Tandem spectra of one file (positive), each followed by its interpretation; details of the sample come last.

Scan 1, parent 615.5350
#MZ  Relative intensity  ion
615.536  504  C40H71O4+ precursor
395.316  102  C24H43O4+
341.306  1000  C21H41O3+
327.290  507  C20H39O3+
191.180  151  C14H23+
135.117  189  C10H15+
131.086  102  C10H11+
123.117  161  C9H15+
121.101  281  C9H13+
109.101  300  C8H13+
107.086  248  C8H11+
97.101  142  C7H13+
95.085  432  C7H11+
93.070  296  C7H9+
Call: Ion formula probably C40H71O4+. Likely class: Glycerolipids. Confidence 0.87. RT 18.0 min.

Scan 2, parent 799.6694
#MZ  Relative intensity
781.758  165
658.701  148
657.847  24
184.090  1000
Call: Ion formula probably C46H92N2O6P+. A better scan would help confirm this. RT 23.1 min.

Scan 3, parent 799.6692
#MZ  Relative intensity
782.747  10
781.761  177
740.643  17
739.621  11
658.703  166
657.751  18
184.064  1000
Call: Likely the lipid SM 41:2;O2 (C46H91N2O6P, [M+H]+). A better scan would help confirm this. Confidence 0.90. RT 23.0 min.

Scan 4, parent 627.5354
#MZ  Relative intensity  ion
627.536  618  C41H71O4+ precursor
341.306  1000  C21H41O3+
203.180  185  C15H23+
133.101  208  C10H13+
123.117  163  C9H15+
121.101  187  C9H13+
119.086  272  C9H11+
109.101  279  C8H13+
107.086  173  C8H11+
105.070  207  C8H9+
97.101  147  C7H13+
95.085  460  C7H11+
93.070  238  C7H9+
91.054  187  C7H7+
Call: Ion formula probably C41H71O4+. RT 17.9 min.

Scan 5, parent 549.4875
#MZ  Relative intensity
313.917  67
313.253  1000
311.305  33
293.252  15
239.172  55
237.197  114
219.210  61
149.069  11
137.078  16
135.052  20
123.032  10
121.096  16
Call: Composition C35H65O4+; not identified further. A better scan would help confirm this. Some main peaks are unassigned, so the spectrum may be mixed. RT 22.6 min.

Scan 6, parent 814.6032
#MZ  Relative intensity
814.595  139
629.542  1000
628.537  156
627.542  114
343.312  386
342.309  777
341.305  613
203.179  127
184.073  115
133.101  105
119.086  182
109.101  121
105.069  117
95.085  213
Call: Small ions: 133.101 C10H13+, 119.086 C9H11+, 109.101 C8H13+, 105.069 C8H9+, 95.085 C7H11+. RT 18.0 min.

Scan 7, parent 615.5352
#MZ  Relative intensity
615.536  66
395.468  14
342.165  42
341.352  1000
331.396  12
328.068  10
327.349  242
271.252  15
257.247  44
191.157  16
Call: Ion formula probably C40H71O4+. A better scan would help confirm this. Some main peaks are unassigned, so the spectrum may be mixed. RT 21.9 min.

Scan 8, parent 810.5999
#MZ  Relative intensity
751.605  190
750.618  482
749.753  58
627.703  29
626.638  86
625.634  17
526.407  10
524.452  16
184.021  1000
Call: Ion formula probably C46H85NO8P+. A better scan would help confirm this. RT 21.1 min.

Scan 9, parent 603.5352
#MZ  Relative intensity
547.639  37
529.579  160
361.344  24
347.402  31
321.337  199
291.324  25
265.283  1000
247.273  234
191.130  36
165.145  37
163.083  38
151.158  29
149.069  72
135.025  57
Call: Composition C39H71O4+; not identified further. A better scan would help confirm this. Some main peaks are unassigned, so the spectrum may be mixed. RT 17.5 min.

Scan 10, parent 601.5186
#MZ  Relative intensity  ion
601.521  1000  C39H69O4+ precursor
265.253  211  C18H33O+
263.237  97  C18H31O+
149.133  193  C11H17+
137.133  116  C10H17+
135.117  312  C10H15+
123.117  142  C9H15+
121.101  296  C9H13+
111.117  100  C8H15+
109.101  333  C8H13+
107.086  113  C8H11+
97.101  205  C7H13+
95.085  631  C7H11+
93.070  152  C7H9+
Call: Ion C39H69O4+, likely [M+H-H2O]+ of C39H70O5; structure open. Confidence 0.84. RT 20.2 min.

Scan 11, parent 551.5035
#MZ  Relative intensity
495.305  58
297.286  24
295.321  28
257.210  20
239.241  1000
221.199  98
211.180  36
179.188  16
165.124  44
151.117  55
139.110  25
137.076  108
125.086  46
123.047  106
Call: Composition C35H67O4+; not identified further. A better scan would help confirm this. Some main peaks are unassigned, so the spectrum may be mixed. RT 23.5 min.

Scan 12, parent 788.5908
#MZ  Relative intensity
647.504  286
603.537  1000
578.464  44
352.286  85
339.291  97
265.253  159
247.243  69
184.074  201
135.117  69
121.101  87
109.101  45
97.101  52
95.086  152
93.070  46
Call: Small ions: 135.117 C10H15+, 121.101 C9H13+, 97.101 C7H13+, 95.086 C7H11+. RT 17.7 min.

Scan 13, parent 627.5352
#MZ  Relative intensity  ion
627.537  385  C41H71O4+ precursor
341.306  1000  C21H41O3+
339.291  244  C21H39O3+
203.180  164  C15H23+
133.101  184  C10H13+
121.101  199  C9H13+
119.086  250  C9H11+
109.101  238  C8H13+
107.086  147  C8H11+
105.070  165  C8H9+
97.101  145  C7H13+
95.085  433  C7H11+
93.070  186  C7H9+
91.054  195  C7H7+
Call: Ion formula probably C41H71O4+. Likely class: Glycerolipids. Confidence 0.80. RT 17.5 min.

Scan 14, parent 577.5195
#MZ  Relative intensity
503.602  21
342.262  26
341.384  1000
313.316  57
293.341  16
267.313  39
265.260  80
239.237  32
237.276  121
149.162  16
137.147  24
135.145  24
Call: Composition C37H69O4+; not identified further. A better scan would help confirm this. Some main peaks are unassigned, so the spectrum may be mixed. RT 17.9 min.

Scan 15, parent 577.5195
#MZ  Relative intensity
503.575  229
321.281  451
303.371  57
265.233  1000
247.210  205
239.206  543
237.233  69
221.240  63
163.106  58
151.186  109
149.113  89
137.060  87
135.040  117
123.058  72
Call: Ion formula probably C37H69O4+. Some main peaks are unassigned, so the spectrum may be mixed. RT 17.5 min.

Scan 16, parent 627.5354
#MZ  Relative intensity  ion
627.536  314  C41H71O4+ precursor
395.317  96  C24H43O4+
341.306  1000  C21H41O3+
203.180  198  C15H23+
133.101  196  C10H13+
123.117  112  C9H15+
121.101  89  C9H13+
119.086  222  C9H11+
109.101  174  C8H13+
105.070  163  C8H9+
97.101  118  C7H13+
95.085  309  C7H11+
93.070  134  C7H9+
91.054  164  C7H7+
Call: Ion formula probably C41H71O4+. RT 17.6 min.

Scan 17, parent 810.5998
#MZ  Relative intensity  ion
751.599  119  C45H84O6P+ loss of CHNO2
750.612  313
749.663  40
627.640  20
626.702  59
526.465  16
524.512  14
184.040  1000  C11H6NO2+
Call: Ion C46H85NO8P+, likely [M+H]+ of C46H84NO8P; structure open. Confidence 0.75. RT 21.2 min.

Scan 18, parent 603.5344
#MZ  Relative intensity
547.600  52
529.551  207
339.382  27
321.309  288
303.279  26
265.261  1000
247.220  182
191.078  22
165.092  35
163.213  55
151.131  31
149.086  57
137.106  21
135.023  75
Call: Composition C39H71O4+; not identified further. A better scan would help confirm this. Some main peaks are unassigned, so the spectrum may be mixed. RT 21.4 min.

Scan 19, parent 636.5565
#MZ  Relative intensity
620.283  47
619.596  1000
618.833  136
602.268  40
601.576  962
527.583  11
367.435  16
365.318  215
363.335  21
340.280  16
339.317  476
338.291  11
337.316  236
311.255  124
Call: Reads as inorganic or metal-containing ion. Confidence 0.80. RT 22.9 min.

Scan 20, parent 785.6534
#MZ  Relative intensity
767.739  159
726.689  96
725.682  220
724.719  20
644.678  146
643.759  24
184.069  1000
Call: Composition C45H90N2O6P+; not identified further. RT 22.9 min.

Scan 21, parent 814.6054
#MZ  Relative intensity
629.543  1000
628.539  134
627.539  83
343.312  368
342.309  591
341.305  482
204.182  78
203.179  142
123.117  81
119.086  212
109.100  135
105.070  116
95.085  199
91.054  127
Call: Small ions: 123.117 C9H15+, 119.086 C9H11+, 105.070 C8H9+, 95.085 C7H11+, 91.054 C7H7+. RT 18.1 min.

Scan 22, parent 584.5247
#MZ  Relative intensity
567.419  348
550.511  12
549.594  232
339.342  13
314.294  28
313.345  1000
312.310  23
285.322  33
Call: Ion formula probably C35H70NO5+. RT 22.6 min.

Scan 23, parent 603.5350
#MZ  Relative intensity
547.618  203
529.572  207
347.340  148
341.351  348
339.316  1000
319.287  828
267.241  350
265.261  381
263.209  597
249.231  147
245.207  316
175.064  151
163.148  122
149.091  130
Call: Composition C39H71O4+; not identified further. A better scan would help confirm this. Some main peaks are unassigned, so the spectrum may be mixed. RT 21.8 min.

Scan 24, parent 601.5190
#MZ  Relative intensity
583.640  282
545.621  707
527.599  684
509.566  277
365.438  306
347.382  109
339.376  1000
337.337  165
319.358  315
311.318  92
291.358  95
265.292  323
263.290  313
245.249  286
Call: Ion formula probably C39H69O4+. A better scan would help confirm this. Some main peaks are unassigned, so the spectrum may be mixed. RT 22.9 min.

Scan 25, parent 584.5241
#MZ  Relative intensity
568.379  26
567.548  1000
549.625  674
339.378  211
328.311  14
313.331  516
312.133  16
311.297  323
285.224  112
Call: Ion formula probably C35H70NO5+. Some main peaks are unassigned, so the spectrum may be mixed. RT 22.4 min.

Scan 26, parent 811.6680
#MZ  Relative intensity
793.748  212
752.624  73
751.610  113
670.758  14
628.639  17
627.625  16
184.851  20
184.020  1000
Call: Ion formula probably C45H93N2NaO6P+. A better scan would help confirm this. RT 22.7 min.

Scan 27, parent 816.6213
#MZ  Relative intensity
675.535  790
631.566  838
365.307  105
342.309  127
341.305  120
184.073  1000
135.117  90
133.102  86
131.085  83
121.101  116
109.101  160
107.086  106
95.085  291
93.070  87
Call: Small ions: 135.117 C10H15+, 133.102 C10H13+, 131.085 C10H11+, 121.101 C9H13+, 109.101 C8H13+, 107.086 C8H11+, 95.085 C7H11+, 93.070 C7H9+. RT 19.9 min.

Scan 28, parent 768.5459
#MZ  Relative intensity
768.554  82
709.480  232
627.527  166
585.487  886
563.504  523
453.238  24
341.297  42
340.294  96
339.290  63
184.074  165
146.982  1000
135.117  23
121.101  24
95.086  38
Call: Ion formula probably C43H77NO8P+. The selected precursor is its M+2 isotope peak. Confidence 0.73. RT 20.0 min.

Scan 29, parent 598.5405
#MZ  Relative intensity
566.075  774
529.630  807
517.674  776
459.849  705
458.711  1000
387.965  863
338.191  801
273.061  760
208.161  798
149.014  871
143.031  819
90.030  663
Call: Ion formula probably C36H72NO5+. A better scan would help confirm this. RT 23.1 min.

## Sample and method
Species: Homo sapiens
Instrument: LTQ Orbitrap Velos
Study design: Lipidomics of human cell lines to see how Zika virus infection changes host lipids, especially sphingolipids. Huh7 cells were mock or Zika infected for 24 and 48 h, HEK293T cells expressed ZIKV NS4B versus empty vector, and Huh7 cells were treated with sphingolipid synthesis inhibitors versus vehicle.
Time: 72 h
Treatment: vehicle (DMSO)
Material: cultured cells (lipid extract)
Strain: Huh7 cell line
Method: positive ion mode lipidomics, LC-MS/MS
Project: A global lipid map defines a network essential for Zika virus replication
